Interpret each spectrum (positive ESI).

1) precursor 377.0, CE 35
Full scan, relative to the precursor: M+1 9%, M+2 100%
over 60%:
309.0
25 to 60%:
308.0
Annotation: Likely inorganic or metal-containing ion. A better scan would help confirm this. Elutes at 9.9 min.

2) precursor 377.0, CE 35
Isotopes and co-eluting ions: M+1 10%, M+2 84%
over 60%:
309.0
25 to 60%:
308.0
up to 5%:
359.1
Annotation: Likely inorganic or metal-containing ion. A better scan would help confirm this. Elutes at 10.0 min.

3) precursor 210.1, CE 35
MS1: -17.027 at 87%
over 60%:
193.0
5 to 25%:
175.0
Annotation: Composition C6H12NO7+; not identified further. A better scan would help confirm this. Elutes at 10.1 min.

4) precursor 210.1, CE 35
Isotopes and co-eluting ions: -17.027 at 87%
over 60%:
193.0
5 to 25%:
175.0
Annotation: Composition C6H12NO7+; not identified further. A better scan would help confirm this. Elutes at 10.1 min.

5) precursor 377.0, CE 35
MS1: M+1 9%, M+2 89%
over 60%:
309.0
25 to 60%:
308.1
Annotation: Likely inorganic or metal-containing ion. A better scan would help confirm this. Elutes at 10.0 min.

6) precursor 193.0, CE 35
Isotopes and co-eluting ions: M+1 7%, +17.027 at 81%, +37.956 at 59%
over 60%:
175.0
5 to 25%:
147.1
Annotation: Composition C6H9O7+; not identified further. A better scan would help confirm this. Elutes at 10.1 min.

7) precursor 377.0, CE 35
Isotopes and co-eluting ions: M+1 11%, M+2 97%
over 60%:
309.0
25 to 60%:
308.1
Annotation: Likely inorganic or metal-containing ion. A better scan would help confirm this. Elutes at 9.8 min.

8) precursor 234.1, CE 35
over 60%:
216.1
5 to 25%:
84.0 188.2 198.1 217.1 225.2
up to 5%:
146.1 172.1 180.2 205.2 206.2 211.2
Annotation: Tentative composition C8H12NO7+. Another ion of the same compound would help confirm this. Elutes at 10.0 min.

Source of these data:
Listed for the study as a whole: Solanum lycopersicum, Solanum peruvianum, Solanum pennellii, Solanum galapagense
Instrument: LTQ-FT (Thermo Fisher Scientific)
Sample: cultivar: LA0716; tissue: fruit; organism: Solanum pennellii
Study: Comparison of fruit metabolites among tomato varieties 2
